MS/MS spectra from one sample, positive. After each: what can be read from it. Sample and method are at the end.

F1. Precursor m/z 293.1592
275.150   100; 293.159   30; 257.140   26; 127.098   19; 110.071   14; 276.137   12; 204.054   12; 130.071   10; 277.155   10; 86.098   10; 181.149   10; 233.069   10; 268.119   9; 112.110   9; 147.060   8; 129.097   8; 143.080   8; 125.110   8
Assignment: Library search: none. Candidate ion formulas, none certain: C14H21N4O3+, score 0.34. Fragments with one fitting formula: 143.080 C6H11N2O2+, 110.071 C5H8N3+. Retention time: 84 s.

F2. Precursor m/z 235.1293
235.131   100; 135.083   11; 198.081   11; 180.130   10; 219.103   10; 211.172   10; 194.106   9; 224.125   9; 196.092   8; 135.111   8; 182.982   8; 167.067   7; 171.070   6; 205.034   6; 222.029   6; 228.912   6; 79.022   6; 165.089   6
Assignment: Ion formula probably C12H20NaO3+. May be an in-source fragment. Retention time: 272 s.

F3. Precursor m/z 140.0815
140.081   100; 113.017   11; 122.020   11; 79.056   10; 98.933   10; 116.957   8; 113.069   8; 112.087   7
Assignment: Ion formula probably C6H10N3O+. Retention time: 32 s.

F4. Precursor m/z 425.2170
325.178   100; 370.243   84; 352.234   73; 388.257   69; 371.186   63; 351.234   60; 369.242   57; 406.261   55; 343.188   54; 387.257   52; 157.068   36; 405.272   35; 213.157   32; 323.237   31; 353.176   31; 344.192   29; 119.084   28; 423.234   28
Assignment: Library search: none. No formula scored well. Precursor loses 3 H2O to 371.186. Retention time: 249 s.

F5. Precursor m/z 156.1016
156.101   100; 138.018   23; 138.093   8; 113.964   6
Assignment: The ion is C8H14NO2+. Retention time: 74 s.

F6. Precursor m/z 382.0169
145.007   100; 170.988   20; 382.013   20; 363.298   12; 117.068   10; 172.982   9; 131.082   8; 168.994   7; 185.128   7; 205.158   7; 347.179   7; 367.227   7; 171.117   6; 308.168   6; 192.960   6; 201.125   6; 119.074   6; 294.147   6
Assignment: Ion formula probably C14H12N3O6S2+. Retention time: 234 s.
Annotated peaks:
m/z 145.007 C4H5N2O2S+
m/z 168.994 C7H5O3S+
m/z 382.013 precursor
Possible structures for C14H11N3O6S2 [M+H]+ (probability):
5'-Carboxy meloxicam, CN1C(C(=O)Nc2ncc(C(=O)O)s2)=C(O)c2ccccc2S1(=O)=O: 30%
CN1C(C(=O)Nc2ncc(C(=O)O)s2)C(=O)c2ccccc2S1(=O)=O (in silico): 5%
not listed: 65%

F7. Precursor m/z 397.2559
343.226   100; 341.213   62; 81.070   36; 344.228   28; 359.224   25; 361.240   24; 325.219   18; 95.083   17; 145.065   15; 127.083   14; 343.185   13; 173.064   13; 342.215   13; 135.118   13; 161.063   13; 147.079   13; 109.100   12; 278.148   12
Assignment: Ion formula probably C22H37O6+. This scan alone may not settle the call. Retention time: 273 s.

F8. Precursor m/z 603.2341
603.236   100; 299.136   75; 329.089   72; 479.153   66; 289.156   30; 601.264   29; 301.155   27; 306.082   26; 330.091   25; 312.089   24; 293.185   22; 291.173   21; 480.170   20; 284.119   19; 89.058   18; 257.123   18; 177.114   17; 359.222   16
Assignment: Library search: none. No formula scored well. Retention time: 270 s.

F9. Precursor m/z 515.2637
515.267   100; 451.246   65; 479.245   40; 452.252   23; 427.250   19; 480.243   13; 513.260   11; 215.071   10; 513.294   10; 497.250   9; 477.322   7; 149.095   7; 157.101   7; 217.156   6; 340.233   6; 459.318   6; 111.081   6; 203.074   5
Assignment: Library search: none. No formula scored well. Precursor loses CH2O2 + H2O to 451.246. Fragments with one fitting formula: 157.101 C12H13+. Retention time: 276 s.

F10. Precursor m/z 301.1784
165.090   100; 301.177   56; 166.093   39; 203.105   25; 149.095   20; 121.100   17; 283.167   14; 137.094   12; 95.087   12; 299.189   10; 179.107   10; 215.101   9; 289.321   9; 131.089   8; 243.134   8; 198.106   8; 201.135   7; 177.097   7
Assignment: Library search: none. No formula scored well. Precursor loses H2O to 283.167. Retention time: 277 s.

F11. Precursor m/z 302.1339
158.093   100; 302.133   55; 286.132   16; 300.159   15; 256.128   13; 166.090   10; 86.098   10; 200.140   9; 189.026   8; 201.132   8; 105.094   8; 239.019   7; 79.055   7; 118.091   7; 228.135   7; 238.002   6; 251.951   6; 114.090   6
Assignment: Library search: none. Candidate ion formulas, none certain: C12H20N3O6+, score 0.10. Precursor loses CH2O2 to 256.128. Fragments with one fitting formula: 79.055 C6H7+. Retention time: 41 s.

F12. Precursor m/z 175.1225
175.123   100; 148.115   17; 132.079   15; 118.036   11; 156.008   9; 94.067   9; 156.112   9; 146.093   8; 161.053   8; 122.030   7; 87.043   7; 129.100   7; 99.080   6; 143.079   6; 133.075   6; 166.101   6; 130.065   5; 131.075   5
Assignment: The ion is C11H15N2+. May be an in-source fragment. Retention time: 70 s.

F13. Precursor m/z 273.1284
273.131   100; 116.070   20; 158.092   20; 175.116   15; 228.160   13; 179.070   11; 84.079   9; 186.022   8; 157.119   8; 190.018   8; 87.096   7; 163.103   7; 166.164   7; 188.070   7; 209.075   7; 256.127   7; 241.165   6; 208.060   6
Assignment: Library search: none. No formula scored well. Fragments with one fitting formula: 158.092 C6H12N3O2+. Retention time: 143 s.

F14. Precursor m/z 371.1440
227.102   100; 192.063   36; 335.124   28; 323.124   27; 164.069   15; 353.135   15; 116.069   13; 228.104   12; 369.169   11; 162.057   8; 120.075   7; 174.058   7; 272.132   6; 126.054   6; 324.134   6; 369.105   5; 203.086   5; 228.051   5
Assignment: The ion is C16H23N2O8+. Class: Carboxylic acids and derivatives. This scan alone may not settle the call. Retention time: 42 s.
Annotated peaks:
m/z 126.054 C6H8NO2+
m/z 164.069 C9H10NO2+
m/z 227.102 C10H15N2O4+
m/z 323.124 C15H19N2O6+
m/z 335.124 C16H19N2O6+
m/z 353.135 C16H21N2O7+

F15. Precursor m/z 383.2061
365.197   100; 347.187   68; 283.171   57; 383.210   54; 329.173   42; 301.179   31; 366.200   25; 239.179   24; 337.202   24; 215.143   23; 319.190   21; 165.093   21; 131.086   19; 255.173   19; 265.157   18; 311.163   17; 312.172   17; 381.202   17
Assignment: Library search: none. No formula scored well. Precursor loses 3 H2O to 329.173, CH2O2 + H2O to 319.190. Fragments with one fitting formula: 131.086 C10H11+. Retention time: 159 s.

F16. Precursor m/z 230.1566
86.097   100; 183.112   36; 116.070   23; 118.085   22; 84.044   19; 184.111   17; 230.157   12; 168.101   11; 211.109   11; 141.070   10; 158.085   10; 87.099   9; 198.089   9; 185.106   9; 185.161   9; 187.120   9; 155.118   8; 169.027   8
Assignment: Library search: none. No formula scored well. Fragments with one fitting formula: 84.044 C4H6NO+. Commonly read as 84.044 (glutamate or glutamine fragment), though other structures fit. Retention time: 81 s.

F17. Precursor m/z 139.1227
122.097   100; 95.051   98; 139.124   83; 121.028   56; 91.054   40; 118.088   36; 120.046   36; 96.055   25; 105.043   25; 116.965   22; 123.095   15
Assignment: C8H15N2+; most likely C8H14N2 as [M+H]+. No structure assigned. Retention time: 97 s.

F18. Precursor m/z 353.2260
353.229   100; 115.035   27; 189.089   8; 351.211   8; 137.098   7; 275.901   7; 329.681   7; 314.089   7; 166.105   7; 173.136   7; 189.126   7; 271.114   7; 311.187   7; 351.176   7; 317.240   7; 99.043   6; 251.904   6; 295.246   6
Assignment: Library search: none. No formula scored well. Retention time: 271 s.

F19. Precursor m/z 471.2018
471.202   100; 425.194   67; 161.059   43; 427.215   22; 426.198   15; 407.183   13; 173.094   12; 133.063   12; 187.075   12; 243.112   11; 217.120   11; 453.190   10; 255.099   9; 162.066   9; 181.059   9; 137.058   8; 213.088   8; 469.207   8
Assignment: Tentatively Limonin, CC1(C)OC2CC(=O)OCC23C1CC(=O)C1(C)C3CCC2(C)C(c3ccoc3)OC(=O)C3OC321 (C26H30O8, [M+H]+). Retention time: 169 s.

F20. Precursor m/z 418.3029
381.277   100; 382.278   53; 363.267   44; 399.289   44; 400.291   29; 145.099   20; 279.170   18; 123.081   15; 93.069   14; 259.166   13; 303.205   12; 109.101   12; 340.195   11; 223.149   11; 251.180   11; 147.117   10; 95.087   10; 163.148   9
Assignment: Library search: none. No formula scored well. Precursor loses H2O to 400.291. Fragments with one fitting formula: 163.148 C12H19+, 147.117 C11H15+, 123.081 C8H11O+, 109.101 C8H13+, 93.069 C7H9+. Retention time: 271 s.

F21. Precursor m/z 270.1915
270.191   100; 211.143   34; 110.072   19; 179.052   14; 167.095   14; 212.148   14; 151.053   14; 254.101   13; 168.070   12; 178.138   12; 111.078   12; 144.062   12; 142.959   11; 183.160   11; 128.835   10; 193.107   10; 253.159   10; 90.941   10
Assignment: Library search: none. No formula scored well. Retention time: 86 s.

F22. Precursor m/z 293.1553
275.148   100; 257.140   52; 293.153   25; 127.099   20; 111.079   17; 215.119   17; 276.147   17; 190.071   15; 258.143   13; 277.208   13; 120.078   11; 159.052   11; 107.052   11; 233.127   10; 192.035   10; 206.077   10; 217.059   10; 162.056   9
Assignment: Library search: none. No formula scored well. Retention time: 85 s.

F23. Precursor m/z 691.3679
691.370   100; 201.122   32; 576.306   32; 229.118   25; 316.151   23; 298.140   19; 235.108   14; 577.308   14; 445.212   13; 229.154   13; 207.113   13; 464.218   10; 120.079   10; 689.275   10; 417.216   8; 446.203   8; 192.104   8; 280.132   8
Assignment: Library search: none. No formula scored well. Retention time: 214 s.

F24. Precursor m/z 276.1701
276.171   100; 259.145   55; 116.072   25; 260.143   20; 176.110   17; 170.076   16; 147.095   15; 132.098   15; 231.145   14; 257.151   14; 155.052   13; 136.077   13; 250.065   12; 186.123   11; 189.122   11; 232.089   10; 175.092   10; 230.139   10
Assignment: Ion formula probably C15H22N3O2+. Retention time: 72 s.

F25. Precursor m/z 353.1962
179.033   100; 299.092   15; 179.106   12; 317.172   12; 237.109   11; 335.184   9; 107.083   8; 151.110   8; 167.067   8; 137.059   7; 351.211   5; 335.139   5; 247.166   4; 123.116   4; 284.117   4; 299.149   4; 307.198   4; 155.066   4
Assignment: Ion formula probably C19H29O6+. Retention time: 266 s.
Annotated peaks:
m/z 123.116 C9H15+
m/z 137.059 C8H9O2+
m/z 179.033 C9H7O4+
m/z 179.106 C11H15O2+
m/z 299.149 C15H23O6+
m/z 335.184 C19H27O5+

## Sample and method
Organism: Homo sapiens
Acquired on: maXis
Study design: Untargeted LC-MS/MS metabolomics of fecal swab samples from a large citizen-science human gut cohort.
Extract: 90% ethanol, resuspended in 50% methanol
Material: feces
Clinical group: healthy
Title: AmericanGut3K dataset
